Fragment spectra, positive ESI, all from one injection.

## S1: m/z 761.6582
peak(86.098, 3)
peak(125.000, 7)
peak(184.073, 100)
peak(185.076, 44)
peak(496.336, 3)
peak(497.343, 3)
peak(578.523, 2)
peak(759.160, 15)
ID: Ion C43H90N2O6P+, likely [M+H]+ of C43H89N2O6P; structure open. Eluted at 6.9 min.
Peak formulas, by exact mass: 125.000 = C2H6O4P+; 184.073 = C5H15NO4P+

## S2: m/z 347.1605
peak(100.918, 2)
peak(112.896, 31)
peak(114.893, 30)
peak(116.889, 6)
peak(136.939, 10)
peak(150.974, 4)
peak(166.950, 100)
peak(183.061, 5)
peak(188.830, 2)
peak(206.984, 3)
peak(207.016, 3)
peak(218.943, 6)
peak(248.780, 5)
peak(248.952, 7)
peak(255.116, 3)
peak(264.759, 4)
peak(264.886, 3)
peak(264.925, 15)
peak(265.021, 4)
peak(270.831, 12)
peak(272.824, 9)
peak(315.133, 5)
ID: Tentative composition C18H23N2O5+. The call may need more than this one scan. Some main peaks are unassigned, so the spectrum may be mixed. Eluted at 0.4 min.

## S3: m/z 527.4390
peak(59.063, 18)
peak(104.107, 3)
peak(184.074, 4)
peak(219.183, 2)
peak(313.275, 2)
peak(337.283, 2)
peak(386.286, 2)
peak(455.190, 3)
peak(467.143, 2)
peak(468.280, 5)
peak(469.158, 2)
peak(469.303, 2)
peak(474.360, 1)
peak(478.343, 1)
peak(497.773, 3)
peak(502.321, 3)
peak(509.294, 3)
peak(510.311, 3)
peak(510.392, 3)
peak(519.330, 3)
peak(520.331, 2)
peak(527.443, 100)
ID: By mass alone: 104.107 C5H14NO+. Eluted at 1.5 min.

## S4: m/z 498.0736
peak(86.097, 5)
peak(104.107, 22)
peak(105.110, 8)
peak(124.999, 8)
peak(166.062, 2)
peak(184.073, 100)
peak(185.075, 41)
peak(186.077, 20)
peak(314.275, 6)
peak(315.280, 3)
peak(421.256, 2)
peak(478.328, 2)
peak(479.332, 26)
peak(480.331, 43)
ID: By mass alone: 104.107 C5H14NO+, 86.097 C5H12N+. Eluted at 1.7 min.

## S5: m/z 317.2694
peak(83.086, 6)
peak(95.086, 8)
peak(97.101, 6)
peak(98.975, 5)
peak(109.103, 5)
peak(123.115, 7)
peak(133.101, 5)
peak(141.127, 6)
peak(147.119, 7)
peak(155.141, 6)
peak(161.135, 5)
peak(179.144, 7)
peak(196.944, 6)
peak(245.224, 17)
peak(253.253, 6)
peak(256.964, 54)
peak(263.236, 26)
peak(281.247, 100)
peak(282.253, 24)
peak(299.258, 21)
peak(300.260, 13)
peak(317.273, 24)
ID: [M+H]+ of C18H36O4; a weak lead is 9,10-Dihydroxystearic acid, CCCCCCCCC(O)C(O)CCCCCCCC(=O)O or something close to it. Eluted at 2.9 min.
Candidates for C18H36O4 [M+H]+, with the chance of each: 0.32 9,10-Dihydroxystearic acid, CCCCCCCCC(O)C(O)CCCCCCCC(=O)O; 0.04 10,11-dihydroxy stearic acid, CCCCCCCC(O)C(O)CCCCCCCCC(=O)O; 0.64 none of these
Peak formulas, by exact mass: 83.086 = C6H11+; 95.086 = C7H11+; 97.101 = C7H13+; 133.101 = C10H13+; 141.127 = C9H17O+; 253.253 = C17H33O+; 263.236 = C18H31O+; 281.247 = C18H33O2+; 299.258 = C18H35O3+

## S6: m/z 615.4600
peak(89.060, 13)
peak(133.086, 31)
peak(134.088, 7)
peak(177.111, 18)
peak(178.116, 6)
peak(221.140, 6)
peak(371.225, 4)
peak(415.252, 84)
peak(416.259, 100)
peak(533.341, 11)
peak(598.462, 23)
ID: The ion is C36H64NaO6+. This ion alone may not settle the call. Eluted at 2.0 min.

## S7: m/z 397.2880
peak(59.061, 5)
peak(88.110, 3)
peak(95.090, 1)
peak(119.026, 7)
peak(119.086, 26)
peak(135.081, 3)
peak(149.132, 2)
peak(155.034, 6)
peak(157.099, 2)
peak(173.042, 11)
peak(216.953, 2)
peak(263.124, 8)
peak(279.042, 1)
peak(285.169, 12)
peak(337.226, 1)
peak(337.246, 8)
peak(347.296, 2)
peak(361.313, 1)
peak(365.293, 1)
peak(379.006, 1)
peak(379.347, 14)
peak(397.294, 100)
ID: By mass alone: 149.132 C11H17+, 135.081 C9H11O+, 119.086 C9H11+. Eluted at 3.5 min.

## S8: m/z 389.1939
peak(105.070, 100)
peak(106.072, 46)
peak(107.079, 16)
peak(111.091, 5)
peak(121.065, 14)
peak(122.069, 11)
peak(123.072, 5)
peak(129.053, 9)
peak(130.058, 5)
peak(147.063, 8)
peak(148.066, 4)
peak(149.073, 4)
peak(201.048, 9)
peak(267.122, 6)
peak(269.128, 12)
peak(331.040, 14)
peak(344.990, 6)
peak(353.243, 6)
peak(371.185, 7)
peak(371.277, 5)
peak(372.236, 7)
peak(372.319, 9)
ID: Formula candidates: C18H25N6O4+ 0.10. By mass alone: 121.065 C8H9O+, 111.091 C6H11N2+, 105.070 C8H9+. Eluted at 0.6 min.

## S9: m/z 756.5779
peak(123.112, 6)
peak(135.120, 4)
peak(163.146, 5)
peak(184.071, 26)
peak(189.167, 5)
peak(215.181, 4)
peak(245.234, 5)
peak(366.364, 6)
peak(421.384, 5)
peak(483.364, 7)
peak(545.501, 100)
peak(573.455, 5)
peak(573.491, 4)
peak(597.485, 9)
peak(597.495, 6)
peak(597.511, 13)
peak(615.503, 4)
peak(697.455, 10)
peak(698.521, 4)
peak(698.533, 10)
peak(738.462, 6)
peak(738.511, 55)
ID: Tentative composition C46H78NO7+. Eluted at 5.1 min.
Peak formulas, by exact mass: 421.384 = C31H49+; 597.485 = C39H65O4+; 597.511 = C36H69O6+; 698.533 = C43H72NO6+

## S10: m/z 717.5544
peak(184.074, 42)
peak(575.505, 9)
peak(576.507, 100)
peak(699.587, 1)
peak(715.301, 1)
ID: Tentative composition C39H78N2O7P+. This ion alone may not settle the call. Eluted at 6.5 min.

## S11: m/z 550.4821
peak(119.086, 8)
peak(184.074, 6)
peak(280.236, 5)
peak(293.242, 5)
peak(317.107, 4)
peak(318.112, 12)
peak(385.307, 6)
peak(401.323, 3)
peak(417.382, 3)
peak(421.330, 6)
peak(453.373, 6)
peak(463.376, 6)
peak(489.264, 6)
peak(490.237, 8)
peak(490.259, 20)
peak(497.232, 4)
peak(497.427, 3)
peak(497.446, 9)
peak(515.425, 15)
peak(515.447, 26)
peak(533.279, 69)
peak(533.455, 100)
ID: Neutral losses: NH3 to 533.455, H2O + NH3 to 515.447. By mass alone: 119.086 C9H11+. Eluted at 3.6 min.

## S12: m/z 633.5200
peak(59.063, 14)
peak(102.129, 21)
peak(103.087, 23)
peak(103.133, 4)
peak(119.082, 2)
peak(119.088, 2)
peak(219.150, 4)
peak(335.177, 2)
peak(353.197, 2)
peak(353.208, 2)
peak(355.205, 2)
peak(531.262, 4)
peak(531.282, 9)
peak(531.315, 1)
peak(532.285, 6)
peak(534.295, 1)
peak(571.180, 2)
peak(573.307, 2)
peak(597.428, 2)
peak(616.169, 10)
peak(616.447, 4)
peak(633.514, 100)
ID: By mass alone: 103.087 C4H11N2O+. Eluted at 2.8 min.

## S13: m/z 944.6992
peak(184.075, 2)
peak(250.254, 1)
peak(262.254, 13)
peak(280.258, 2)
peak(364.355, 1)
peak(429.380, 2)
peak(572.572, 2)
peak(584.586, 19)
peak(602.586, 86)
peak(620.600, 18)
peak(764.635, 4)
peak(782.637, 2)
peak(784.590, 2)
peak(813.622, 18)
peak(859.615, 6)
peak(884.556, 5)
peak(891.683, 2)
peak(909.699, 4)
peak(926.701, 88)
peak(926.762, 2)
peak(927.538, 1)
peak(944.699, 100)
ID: The ion is C52H98NO13+. Class: Sphingolipids. Eluted at 7.3 min.
Peak formulas, by exact mass: 262.254 = C18H32N+; 584.586 = C41H76O+•; 602.586 = C40H76NO2+; 620.600 = C40H78NO3+; 813.622 = C50H85O8+; 859.615 = C47H87O13+; 944.699 = C52H98NO13+ (precursor)

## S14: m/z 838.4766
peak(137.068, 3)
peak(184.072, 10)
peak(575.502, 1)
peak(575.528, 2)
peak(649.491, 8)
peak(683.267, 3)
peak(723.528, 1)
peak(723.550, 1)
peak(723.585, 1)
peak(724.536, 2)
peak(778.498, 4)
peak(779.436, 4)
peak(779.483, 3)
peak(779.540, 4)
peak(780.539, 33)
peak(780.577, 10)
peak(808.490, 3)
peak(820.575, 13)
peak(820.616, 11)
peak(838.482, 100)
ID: Tentative composition C48H69KN3O7+. This ion alone may not settle the call. Eluted at 5.4 min.

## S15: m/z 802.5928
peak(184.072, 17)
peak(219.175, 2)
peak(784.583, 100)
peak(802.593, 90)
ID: Tentatively the lipid PC 36:2;O (C44H84NO9P, [M+H]+). A better scan would help confirm this. Eluted at 5.3 min.
Peak formulas, by exact mass: 184.072 = C9H12O4+•; 784.583 = C44H83NO8P+; 802.593 = C44H85NO9P+ (precursor)

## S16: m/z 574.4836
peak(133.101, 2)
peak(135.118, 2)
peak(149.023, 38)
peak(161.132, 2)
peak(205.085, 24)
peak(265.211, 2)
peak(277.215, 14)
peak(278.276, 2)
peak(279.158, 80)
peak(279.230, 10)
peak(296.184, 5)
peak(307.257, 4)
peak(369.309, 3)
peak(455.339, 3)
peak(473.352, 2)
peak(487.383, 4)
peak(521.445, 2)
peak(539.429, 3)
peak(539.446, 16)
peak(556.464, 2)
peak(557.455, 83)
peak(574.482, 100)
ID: Tentative composition C36H64NO4+. Eluted at 3.8 min.
Peak formulas, by exact mass: 149.023 = C8H5O3+; 205.085 = C12H13O3+; 277.215 = C18H29O2+; 279.158 = C16H23O4+; 296.184 = C16H26NO4+; 539.446 = C36H59O3+; 557.455 = C36H61O4+; 574.482 = C36H64NO4+ (precursor)

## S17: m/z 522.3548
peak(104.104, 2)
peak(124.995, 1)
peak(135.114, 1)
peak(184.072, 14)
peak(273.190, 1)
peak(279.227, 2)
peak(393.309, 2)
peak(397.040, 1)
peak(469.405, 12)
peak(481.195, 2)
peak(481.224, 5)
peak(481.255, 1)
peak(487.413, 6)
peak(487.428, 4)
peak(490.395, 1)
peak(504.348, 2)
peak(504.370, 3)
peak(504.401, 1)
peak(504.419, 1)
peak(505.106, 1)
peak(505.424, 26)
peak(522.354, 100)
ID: The ion is C26H53NO7P+. Eluted at 3.1 min.

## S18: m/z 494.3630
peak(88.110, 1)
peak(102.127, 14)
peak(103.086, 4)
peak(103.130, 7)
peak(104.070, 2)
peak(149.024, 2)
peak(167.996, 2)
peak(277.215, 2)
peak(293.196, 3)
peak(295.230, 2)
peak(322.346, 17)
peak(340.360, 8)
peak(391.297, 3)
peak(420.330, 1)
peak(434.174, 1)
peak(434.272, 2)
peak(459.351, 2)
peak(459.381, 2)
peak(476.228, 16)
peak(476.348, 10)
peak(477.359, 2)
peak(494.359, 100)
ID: Likely the lipid LPE O-20:1 (C25H52NO6P, [M+H]+). Eluted at 4.0 min.
Peak formulas, by exact mass: 102.127 = C6H16N+; 104.070 = C4H10NO2+; 322.346 = C22H44N+; 391.297 = C21H44O4P+; 476.348 = C25H51NO5P+; 494.359 = C25H53NO6P+ (precursor)

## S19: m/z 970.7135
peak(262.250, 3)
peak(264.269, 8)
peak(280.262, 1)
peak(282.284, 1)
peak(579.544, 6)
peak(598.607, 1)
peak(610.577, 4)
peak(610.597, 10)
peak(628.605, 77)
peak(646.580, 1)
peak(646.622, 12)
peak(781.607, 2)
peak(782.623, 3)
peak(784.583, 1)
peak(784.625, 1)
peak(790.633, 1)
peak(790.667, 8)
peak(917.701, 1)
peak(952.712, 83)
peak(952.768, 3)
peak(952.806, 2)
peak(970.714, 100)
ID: Tentatively the lipid Hex2Cer 42:3;O2 (C54H99NO13, [M+H]+). Eluted at 7.3 min.
Peak formulas, by exact mass: 264.269 = C18H34N+; 610.577 = C38H76NO4+; 628.605 = C42H78NO2+; 952.712 = C54H98NO12+; 970.714 = C54H100NO13+ (precursor)

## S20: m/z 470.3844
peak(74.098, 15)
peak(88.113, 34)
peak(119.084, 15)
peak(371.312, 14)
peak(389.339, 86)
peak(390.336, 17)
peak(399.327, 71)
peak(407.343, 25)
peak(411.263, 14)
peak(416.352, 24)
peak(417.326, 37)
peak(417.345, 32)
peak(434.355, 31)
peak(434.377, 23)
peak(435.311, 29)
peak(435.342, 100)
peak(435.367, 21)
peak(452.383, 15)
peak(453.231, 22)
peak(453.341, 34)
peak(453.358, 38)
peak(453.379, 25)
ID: Tentative composition C27H52NO5+. Eluted at 1.2 min.

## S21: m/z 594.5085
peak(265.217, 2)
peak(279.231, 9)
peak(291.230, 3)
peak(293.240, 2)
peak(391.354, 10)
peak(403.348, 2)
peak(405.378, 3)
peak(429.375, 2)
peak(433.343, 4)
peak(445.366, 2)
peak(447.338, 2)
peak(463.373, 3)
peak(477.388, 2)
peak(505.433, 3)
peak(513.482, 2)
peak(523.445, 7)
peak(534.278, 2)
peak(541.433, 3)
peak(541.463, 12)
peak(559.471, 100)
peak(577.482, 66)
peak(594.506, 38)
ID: Ion C36H68NO5+, likely [M+NH4]+ of C36H64O5; structure open. Eluted at 3.0 min.
Peak formulas, by exact mass: 279.231 = C18H31O2+; 541.463 = C36H61O3+; 559.471 = C36H63O4+; 577.482 = C36H65O5+; 594.506 = C36H68NO5+ (precursor)

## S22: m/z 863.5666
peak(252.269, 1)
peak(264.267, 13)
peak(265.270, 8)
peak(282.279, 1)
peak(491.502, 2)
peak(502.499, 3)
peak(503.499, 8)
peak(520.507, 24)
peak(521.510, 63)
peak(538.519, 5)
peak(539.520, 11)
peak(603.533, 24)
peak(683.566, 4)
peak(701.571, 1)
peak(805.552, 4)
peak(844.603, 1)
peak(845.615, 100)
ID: Tentative composition C45H84O13P+. Eluted at 5.9 min.

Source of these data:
This injection: run type: pooled QC
Title: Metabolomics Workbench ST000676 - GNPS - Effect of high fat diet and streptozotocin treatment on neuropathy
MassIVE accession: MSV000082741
